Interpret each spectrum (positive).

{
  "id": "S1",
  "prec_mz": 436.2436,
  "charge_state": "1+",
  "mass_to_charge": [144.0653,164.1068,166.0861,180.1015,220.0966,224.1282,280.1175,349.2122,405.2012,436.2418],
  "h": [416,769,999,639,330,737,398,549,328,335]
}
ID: Tentative composition C22H34N3O6+. Confidence 0.63. Retention time: 3.5 min.
Annotated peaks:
144.0653 C6H10NO3+
164.1068 C10H14NO+
166.0861 C9H12NO2+
180.1015 C10H14NO2+
220.0966 C12H14NO3+
224.1282 C12H18NO3+
280.1175 C14H18NO5+
349.2122 C19H29N2O4+
405.2012 C21H29N2O6+
436.2418 C22H34N3O6+ (precursor)

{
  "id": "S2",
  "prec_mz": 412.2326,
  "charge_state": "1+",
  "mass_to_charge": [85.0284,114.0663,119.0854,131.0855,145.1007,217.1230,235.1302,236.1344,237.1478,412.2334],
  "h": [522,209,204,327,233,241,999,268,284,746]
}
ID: Ion C21H34NO7+, likely [M+H]+ of C21H33NO7; structure open. A better scan would help confirm this. Confidence 0.75. Retention time: 3.5 min.
Annotated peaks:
85.0284 C4H5O2+
119.0854 C9H11+
131.0855 C10H11+
145.1007 C11H13+
217.1230 C14H17O2+
237.1478 C14H21O3+
412.2334 C21H34NO7+ (precursor)

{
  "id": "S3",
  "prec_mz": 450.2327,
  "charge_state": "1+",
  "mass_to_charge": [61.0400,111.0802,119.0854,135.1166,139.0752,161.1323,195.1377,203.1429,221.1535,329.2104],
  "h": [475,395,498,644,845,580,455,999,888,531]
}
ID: Ion C20H36NO10+, likely [M+NH4]+ of C20H32O10; structure open. A better scan would help confirm this. Confidence 0.75. Retention time: 3.5 min.
Annotated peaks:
111.0802 C7H11O+
119.0854 C9H11+
135.1166 C10H15+
139.0752 C8H11O2+
161.1323 C12H17+
195.1377 C12H19O2+
203.1429 C14H19O+
221.1535 C14H21O2+

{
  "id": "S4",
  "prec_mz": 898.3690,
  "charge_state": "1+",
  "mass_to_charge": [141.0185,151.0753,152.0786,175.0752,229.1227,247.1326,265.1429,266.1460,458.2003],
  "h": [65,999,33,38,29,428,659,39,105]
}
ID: Ion C42H60NO20+, likely [2M+NH4]+ of C21H28O10; structure open. Another ion of the same compound would help confirm this. Confidence 0.80. Retention time: 3.5 min.
Annotated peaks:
141.0185 C6H5O4+
151.0753 C9H11O2+
247.1326 C15H19O3+
265.1429 C15H21O4+
458.2003 C21H32NO10+

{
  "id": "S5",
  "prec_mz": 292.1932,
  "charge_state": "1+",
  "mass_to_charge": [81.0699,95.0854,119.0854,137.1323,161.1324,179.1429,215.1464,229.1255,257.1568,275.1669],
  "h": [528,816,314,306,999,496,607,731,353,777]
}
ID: Precursor loses NH3 to 275.1669, H2O + NH3 to 257.1568. Candidate ion formulas, none certain: C14H30NO3S+ 0.85. Under C14H30NO3S+: main product ions: 275.1669 C14H27O3S+, 257.1568 C14H25O2S+, 229.1255 C12H21O2S+, 215.1464 C12H23OS+, 179.1429 C12H19O+, 161.1324 C12H17+, 137.1323 C10H17+, 119.0854 C9H11+, 95.0854 C7H11+, 81.0699 C6H9+. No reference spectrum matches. Retention time: 3.5 min.

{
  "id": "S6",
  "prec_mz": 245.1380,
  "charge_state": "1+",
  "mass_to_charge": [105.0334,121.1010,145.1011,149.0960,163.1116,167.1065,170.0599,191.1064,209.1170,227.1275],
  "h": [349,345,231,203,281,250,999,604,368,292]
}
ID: Ion C12H21O5+, likely [M+H]+ of C12H20O5; structure open. Confidence 0.90. Retention time: 3.5 min.
Annotated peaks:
105.0334 C7H5O+
121.1010 C9H13+
145.1011 C11H13+
149.0960 C10H13O+
163.1116 C11H15O+
167.1065 C10H15O2+
191.1064 C12H15O2+
209.1170 C12H17O3+
227.1275 C12H19O4+

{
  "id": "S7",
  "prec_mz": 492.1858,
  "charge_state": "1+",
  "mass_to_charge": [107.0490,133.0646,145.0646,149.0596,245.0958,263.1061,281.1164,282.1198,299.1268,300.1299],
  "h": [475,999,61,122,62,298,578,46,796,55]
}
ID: [M+NH4]+ of C24H26O10; a weak lead is Enterolactone 3''-glucuronide, O=C1OCC(Cc2cccc(OC3OC(C(=O)O)C(O)C(O)C3O)c2)C1Cc1cccc(O)c1 or something close to it. Confidence 0.52. Retention time: 3.5 min.
Annotated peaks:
107.0490 C7H7O+
133.0646 C9H9O+
145.0646 C10H9O+
149.0596 C9H9O2+
245.0958 C18H13O+
263.1061 C18H15O2+
281.1164 C18H17O3+
299.1268 C18H19O4+
Possible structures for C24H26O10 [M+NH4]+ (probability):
Enterolactone 3''-glucuronide, O=C1OCC(Cc2cccc(OC3OC(C(=O)O)C(O)C(O)C3O)c2)C1Cc1cccc(O)c1 (0.26)
Enterolactone 3'-glucuronide, O=C1OCC(Cc2cccc(O)c2)C1Cc1cccc(OC2OC(C(=O)O)C(O)C(O)C2O)c1 (0.24)
something else (0.50)

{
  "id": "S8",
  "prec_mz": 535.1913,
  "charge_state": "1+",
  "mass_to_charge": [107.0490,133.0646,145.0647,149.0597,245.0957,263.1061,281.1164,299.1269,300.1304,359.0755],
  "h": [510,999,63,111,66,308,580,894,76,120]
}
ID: Tentatively N-phenylacetyl-methionine, CSCCC(NC(=O)Cc1ccccc1)C(=O)O (C13H17NO3S, [2M+H]+). Another ion of the same compound would help confirm this. Confidence 0.55. Retention time: 3.5 min.
Annotated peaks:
107.0490 C7H7O+
133.0646 C9H9O+
145.0647 C10H9O+
149.0597 C9H9O2+
359.0755 C19H19O3S2+

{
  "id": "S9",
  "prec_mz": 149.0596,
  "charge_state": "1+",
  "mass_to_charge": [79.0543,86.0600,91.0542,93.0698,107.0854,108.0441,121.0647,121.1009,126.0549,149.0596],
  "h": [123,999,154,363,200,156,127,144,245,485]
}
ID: The ion is C9H9O2+. Retention time: 3.5 min.

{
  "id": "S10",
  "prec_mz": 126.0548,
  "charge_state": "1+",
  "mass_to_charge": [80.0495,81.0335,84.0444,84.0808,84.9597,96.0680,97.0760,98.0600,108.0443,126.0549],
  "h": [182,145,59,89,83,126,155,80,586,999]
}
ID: Ion C6H8NO2+, likely [M+H]+ of C6H7NO2; structure open. Confidence 0.87. Retention time: 3.5 min.
Annotated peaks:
80.0495 C5H6N+
81.0335 C5H5O+
84.0444 C4H6NO+
98.0600 C5H8NO+
108.0443 C6H6NO+
126.0549 C6H8NO2+ (precursor)

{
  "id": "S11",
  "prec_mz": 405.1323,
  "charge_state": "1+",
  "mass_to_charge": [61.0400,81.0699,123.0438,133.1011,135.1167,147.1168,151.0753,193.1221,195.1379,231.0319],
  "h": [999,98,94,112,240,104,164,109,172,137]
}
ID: Candidate ion formulas, none certain: C16H25N2O8S+ 0.62. If right, neutral C16H24N2O8S, [M+H]+. Under C16H25N2O8S+: fragments: 231.0319 C9H11O5S+, 195.1379 C12H19O2+, 193.1221 C12H17O2+, 151.0753 C9H11O2+, 147.1168 C11H15+, 135.1167 C10H15+, 133.1011 C10H13+, 123.0438 C7H7O2+, 81.0699 C6H9+. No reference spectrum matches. Retention time: 3.6 min.

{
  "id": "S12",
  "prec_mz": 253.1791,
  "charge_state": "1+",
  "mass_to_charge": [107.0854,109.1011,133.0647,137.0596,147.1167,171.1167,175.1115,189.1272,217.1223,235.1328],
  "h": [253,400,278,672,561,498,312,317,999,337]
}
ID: Ion C15H25O3+, likely [M+H]+ of C15H24O3; structure open. Confidence 0.82. Retention time: 3.6 min.
Annotated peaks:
107.0854 C8H11+
109.1011 C8H13+
133.0647 C9H9O+
137.0596 C8H9O2+
147.1167 C11H15+
171.1167 C13H15+
175.1115 C12H15O+
189.1272 C13H17O+

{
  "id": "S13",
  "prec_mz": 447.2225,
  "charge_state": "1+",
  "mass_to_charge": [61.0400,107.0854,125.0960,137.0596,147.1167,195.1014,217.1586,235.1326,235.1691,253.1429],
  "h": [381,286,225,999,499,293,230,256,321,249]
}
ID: Ion C21H35O10+, likely [M+H]+ of C21H34O10; structure open. Confidence 0.79. Retention time: 3.6 min.
Annotated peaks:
107.0854 C8H11+
125.0960 C8H13O+
137.0596 C8H9O2+
147.1167 C11H15+
195.1014 C11H15O3+
217.1586 C15H21O+
235.1326 C14H19O3+
235.1691 C15H23O2+
253.1429 C14H21O4+

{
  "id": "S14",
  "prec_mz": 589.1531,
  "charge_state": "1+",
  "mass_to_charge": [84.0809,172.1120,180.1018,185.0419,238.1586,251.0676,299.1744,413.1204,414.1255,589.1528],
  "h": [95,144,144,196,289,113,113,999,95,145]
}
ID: Ion C26H30NaO14+, likely [M+Na]+ of C26H30O14; structure open. A better scan would help confirm this. Confidence 0.89. Retention time: 3.6 min.
Annotated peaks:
185.0419 C6H10NaO5+
251.0676 C14H12NaO3+
413.1204 C20H22NaO8+
589.1528 C26H30NaO14+ (precursor)

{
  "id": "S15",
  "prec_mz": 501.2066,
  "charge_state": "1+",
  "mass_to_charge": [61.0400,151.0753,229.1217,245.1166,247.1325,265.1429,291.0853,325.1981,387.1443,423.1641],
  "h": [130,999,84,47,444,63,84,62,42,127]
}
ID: Candidate ion formulas, none certain: C22H33N2O11+ 0.59. Under C22H33N2O11+: fragment formulas: 423.1641 C21H27O9+, 387.1443 C21H23O7+, 291.0853 C15H15O6+, 265.1429 C15H21O4+, 247.1325 C15H19O3+, 245.1166 C15H17O3+, 229.1217 C15H17O2+, 151.0753 C9H11O2+. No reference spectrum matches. Retention time: 3.6 min.

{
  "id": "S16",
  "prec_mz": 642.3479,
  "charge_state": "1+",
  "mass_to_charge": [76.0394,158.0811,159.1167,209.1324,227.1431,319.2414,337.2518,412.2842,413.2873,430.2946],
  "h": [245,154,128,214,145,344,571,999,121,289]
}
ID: [M+H]+ of C32H51NO12; a weak lead is CC(CCC(=O)NCC(=O)O)C1CCC2C3C(O)CC4CC(OC5OC(C(=O)O)C(O)C(O)C5O)CCC4(C)C3CC(O)C12C or something close to it. Likely class: Steroids and steroid derivatives. Confidence 0.52. Retention time: 3.6 min.
Annotated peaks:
76.0394 C2H6NO2+
158.0811 C7H12NO3+
159.1167 C12H15+
209.1324 C16H17+
227.1431 C16H19O+
319.2414 C24H31+
337.2518 C24H33O+
412.2842 C26H38NO3+
430.2946 C26H40NO4+
Possible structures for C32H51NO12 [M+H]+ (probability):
CC(CCC(=O)NCC(=O)O)C1CCC2C3C(O)CC4CC(OC5OC(C(=O)O)C(O)C(O)C5O)CCC4(C)C3CC(O)C12C (0.19)
CC(CCC(=O)NCC(=O)O)C1CCC2C3CCC4CC(OC5OC(C(=O)O)C(O)C(O)C5O)CC(O)C4(C)C3CC(O)C12C (0.04)
CC(CCC(=O)NCC(=O)O)C1CCC2C3C(O)CC4CC(O)CCC4(C)C3CC(OC3OC(C(=O)O)C(O)C(O)C3O)C12C (in silico) (0.03)
something else (0.74)

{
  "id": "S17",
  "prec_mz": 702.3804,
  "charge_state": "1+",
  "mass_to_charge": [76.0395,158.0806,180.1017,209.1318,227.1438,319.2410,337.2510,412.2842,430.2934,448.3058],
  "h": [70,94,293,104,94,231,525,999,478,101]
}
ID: By mass alone: 76.0395 C2H6NO2+. Candidate ion formulas, none certain: C36H57NNaO11+ 0.13. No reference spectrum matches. Retention time: 3.6 min.

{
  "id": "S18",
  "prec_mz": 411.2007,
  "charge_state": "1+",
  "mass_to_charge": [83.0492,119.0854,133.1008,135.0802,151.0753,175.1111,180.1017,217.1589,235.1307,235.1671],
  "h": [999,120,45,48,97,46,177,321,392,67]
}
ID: Tentative composition C21H31O8+. Confidence 0.80. Retention time: 3.6 min.
Annotated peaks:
83.0492 C5H7O+
119.0854 C9H11+
133.1008 C10H13+
135.0802 C9H11O+
151.0753 C9H11O2+
175.1111 C12H15O+
217.1589 C15H21O+

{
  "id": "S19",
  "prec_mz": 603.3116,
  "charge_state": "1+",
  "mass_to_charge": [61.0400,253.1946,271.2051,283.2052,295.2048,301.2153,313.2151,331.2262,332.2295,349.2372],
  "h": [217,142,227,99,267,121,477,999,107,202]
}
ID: Candidate ion formulas, none certain: C28H47N2O12+ 0.45. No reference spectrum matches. Retention time: 3.6 min.

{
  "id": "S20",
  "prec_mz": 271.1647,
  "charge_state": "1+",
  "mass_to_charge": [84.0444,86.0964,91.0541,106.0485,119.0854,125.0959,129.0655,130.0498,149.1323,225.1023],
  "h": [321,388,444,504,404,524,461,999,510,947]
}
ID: Tentative composition C13H23N2O4+. Confidence 0.61. Retention time: 3.6 min.
Annotated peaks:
84.0444 C4H6NO+
86.0964 C5H12N+
91.0541 C7H7+
119.0854 C9H11+
125.0959 C8H13O+
129.0655 C5H9N2O2+
130.0498 C5H8NO3+
149.1323 C11H17+

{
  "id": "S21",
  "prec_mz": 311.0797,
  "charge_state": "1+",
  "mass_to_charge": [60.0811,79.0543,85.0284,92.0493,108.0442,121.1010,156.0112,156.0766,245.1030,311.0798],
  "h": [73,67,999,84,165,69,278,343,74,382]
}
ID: Tentatively Sulfadimethoxine, COc1cc(NS(=O)(=O)c2ccc(N)cc2)nc(OC)n1 (C12H14N4O4S, [M+H]+). Confidence 0.59. Retention time: 3.6 min.
Annotated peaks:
60.0811 C3H10N+
79.0543 C6H7+
85.0284 C4H5O2+
92.0493 C6H6N+
108.0442 C6H6NO+
121.1010 C9H13+
156.0112 C6H6NO2S+
156.0766 C6H10N3O2+
245.1030 C12H13N4O2+
311.0798 C12H15N4O4S+ (precursor)
Possible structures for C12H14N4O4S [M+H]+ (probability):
Sulfadimethoxine, COc1cc(NS(=O)(=O)c2ccc(N)cc2)nc(OC)n1 (0.59)
sulphamoprine, COc1cc(OC)nc(NS(=O)(=O)c2ccc(N)cc2)n1 (0.15)
Sulfadoxine, COc1ncnc(NS(=O)(=O)c2ccc(N)cc2)c1OC (0.10)
something else (0.16)

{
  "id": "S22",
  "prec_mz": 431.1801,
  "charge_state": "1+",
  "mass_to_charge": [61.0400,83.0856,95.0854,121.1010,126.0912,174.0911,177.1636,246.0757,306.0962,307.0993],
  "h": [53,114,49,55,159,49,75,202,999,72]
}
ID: Ion C22H27N2O7+, likely [M+H]+ of C22H26N2O7; structure open. Confidence 0.76. Retention time: 3.6 min.
Annotated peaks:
83.0856 C6H11+
95.0854 C7H11+
121.1010 C9H13+
126.0912 C7H12NO+
174.0911 C11H12NO+
177.1636 C13H21+
246.0757 C13H12NO4+
306.0962 C15H16NO6+

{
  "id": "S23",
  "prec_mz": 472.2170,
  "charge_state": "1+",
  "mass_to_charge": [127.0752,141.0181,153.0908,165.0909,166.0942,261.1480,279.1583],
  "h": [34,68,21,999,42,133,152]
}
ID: [M+NH4]+ of C22H30O10; probably alpha-CEHC glucuronide, Cc1c(C)c2c(c(C)c1OC1OC(C(=O)O)C(O)C(O)C1O)CCC(C)(CCC(=O)O)O2 or a near isomer. Confidence 0.86. Retention time: 3.6 min.
Annotated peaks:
141.0181 C6H5O4+
165.0909 C10H13O2+
261.1480 C16H21O3+
279.1583 C16H23O4+
Possible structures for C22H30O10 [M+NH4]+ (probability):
alpha-CEHC glucuronide, Cc1c(C)c2c(c(C)c1OC1OC(C(=O)O)C(O)C(O)C1O)CCC(C)(CCC(=O)O)O2 (0.36)
something else (0.64)

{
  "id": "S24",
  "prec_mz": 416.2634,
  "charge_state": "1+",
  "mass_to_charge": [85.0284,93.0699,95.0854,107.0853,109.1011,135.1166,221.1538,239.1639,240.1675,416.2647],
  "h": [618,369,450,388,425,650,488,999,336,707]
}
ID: Tentative composition C21H38NO7+. Confidence 0.63. Retention time: 3.6 min.
Annotated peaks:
85.0284 C4H5O2+
93.0699 C7H9+
95.0854 C7H11+
107.0853 C8H11+
109.1011 C8H13+
135.1166 C10H15+
221.1538 C14H21O2+
239.1639 C14H23O3+
416.2647 C21H38NO7+ (precursor)

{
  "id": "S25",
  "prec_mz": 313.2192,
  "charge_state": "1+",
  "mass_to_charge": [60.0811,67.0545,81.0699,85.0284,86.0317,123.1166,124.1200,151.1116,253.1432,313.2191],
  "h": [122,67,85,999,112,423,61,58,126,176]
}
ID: A weak lead: CAR 10:2, C17H29NO4, [M+H]+. The selected precursor is its M+1 isotope peak. Confidence 0.56. Retention time: 3.6 min.

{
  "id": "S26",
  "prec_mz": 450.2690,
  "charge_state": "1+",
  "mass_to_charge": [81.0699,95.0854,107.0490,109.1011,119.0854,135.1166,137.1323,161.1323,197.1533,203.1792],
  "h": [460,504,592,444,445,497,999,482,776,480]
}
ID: Tentative composition C21H40NO9+. A better scan would help confirm this. Confidence 0.79. Retention time: 3.7 min.
Annotated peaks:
81.0699 C6H9+
95.0854 C7H11+
107.0490 C7H7O+
109.1011 C8H13+
119.0854 C9H11+
135.1166 C10H15+
137.1323 C10H17+
161.1323 C12H17+
197.1533 C12H21O2+
203.1792 C15H23+

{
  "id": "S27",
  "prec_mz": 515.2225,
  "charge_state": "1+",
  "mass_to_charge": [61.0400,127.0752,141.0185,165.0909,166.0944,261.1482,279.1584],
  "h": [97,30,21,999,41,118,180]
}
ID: Candidate ion formulas, none certain: C23H35N2O11+ 0.50. Under C23H35N2O11+: assigned ions: 279.1584 C16H23O4+, 261.1482 C16H21O3+, 165.0909 C10H13O2+. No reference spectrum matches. Retention time: 3.7 min.

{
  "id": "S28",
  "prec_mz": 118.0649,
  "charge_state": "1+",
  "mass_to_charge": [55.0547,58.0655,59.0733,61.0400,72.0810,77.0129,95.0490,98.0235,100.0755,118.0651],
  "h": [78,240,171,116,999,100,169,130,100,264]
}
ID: Tentative composition C8H8N+. Retention time: 3.7 min.

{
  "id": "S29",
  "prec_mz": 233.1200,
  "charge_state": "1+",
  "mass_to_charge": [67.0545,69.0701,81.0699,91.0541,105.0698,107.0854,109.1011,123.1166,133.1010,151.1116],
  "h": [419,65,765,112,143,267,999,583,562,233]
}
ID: Candidate ion formulas, none certain: C11H21O3S+ 0.86. Under C11H21O3S+: peaks explained: 151.1116 C10H15O+, 133.1010 C10H13+, 123.1166 C9H15+, 109.1011 C8H13+, 107.0854 C8H11+, 105.0698 C8H9+, 91.0541 C7H7+, 81.0699 C6H9+, 69.0701 C5H9+, 67.0545 C5H7+. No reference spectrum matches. Retention time: 3.7 min.

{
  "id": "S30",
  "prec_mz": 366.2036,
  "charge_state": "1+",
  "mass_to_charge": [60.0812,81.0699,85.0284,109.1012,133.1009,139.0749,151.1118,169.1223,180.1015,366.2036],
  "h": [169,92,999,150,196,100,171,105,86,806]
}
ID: By mass alone: 169.1223 C10H17O2+, 151.1118 C10H15O+, 133.1009 C10H13+, 109.1012 C8H13+, 85.0284 C4H5O2+, 81.0699 C6H9+, 60.0812 C3H10N+. Commonly read as 85.0284 (the acylcarnitine marker), though other structures fit. Candidate ion formulas, none certain: C16H33NO6P+ 0.10. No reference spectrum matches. Retention time: 3.7 min.

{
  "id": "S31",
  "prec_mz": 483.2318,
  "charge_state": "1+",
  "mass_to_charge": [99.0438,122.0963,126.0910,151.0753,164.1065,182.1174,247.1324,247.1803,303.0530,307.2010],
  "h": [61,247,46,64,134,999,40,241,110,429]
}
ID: Precursor loses C6H8O6 to 307.2010. By mass alone: 122.0963 C8H12N+, 99.0438 C5H7O2+. Candidate ion formulas, none certain: C23H35N2O9+ 0.14. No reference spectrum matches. Retention time: 3.7 min.

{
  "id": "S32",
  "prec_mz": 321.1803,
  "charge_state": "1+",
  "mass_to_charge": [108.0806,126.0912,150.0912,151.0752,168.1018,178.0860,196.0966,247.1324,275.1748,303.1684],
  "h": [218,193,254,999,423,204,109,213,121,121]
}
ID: Ion C17H25N2O4+, likely [M+H]+ of C17H24N2O4; structure open. A better scan would help confirm this. Confidence 0.85. Retention time: 3.7 min.
Annotated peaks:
108.0806 C7H10N+
126.0912 C7H12NO+
150.0912 C9H12NO+
151.0752 C9H11O2+
168.1018 C9H14NO2+
178.0860 C10H12NO2+
196.0966 C10H14NO3+
247.1324 C15H19O3+
275.1748 C16H23N2O2+

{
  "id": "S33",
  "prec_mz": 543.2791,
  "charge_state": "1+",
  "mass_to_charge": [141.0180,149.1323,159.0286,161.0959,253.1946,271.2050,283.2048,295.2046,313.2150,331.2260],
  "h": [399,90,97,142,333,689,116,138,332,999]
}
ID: [M+H]+ of C27H42O11; a weak lead is Cortolone-3-glucuronide, CC12CC(OC3OC(C(=O)O)C(O)C(O)C3O)CCC1CCC1C2C(=O)CC2(C)C1CCC2(O)C(O)CO or something close to it. Likely class: Steroids and steroid derivatives. Confidence 0.51. Retention time: 3.7 min.
Annotated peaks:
141.0180 C6H5O4+
149.1323 C11H17+
159.0286 C6H7O5+
161.0959 C11H13O+
253.1946 C19H25+
271.2050 C19H27O+
283.2048 C20H27O+
295.2046 C21H27O+
313.2150 C21H29O2+
331.2260 C21H31O3+
Possible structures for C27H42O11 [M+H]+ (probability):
CC12CCC(OC3OC(C(=O)O)C(O)C(O)C3O)CC1CCC1C2C(=O)CC2(C)C1CCC2(O)C(O)CO (0.23)
Cortolone-3-glucuronide, CC12CC(OC3OC(C(=O)O)C(O)C(O)C3O)CCC1CCC1C2C(=O)CC2(C)C1CCC2(O)C(O)CO (0.13)
CC12CCC(O)CC1CCC1C2C(O)CC2(C)C1CCC2(O)C(=O)COC1OC(C(=O)O)C(O)C(O)C1O (0.05)
something else (0.59)

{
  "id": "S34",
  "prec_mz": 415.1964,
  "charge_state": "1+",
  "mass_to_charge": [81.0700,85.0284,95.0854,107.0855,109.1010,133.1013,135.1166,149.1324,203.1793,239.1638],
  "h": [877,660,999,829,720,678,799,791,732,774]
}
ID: Tentative composition C20H31O9+. A better scan would help confirm this. Confidence 0.77. Retention time: 3.7 min.
Annotated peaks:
81.0700 C6H9+
85.0284 C4H5O2+
95.0854 C7H11+
107.0855 C8H11+
109.1010 C8H13+
133.1013 C10H13+
135.1166 C10H15+
149.1324 C11H17+
203.1793 C15H23+
239.1638 C14H23O3+

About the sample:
Species: Homo sapiens
Instrument: Q Exactive
Sample: material: urine; method: C18 RP-UHPLC, positive mode, Q Exactive; clinical group: no diabetes, overweight
Title: IIN - Seed Urine Data
Keywords: Urine, Diabetes, Human
Accession: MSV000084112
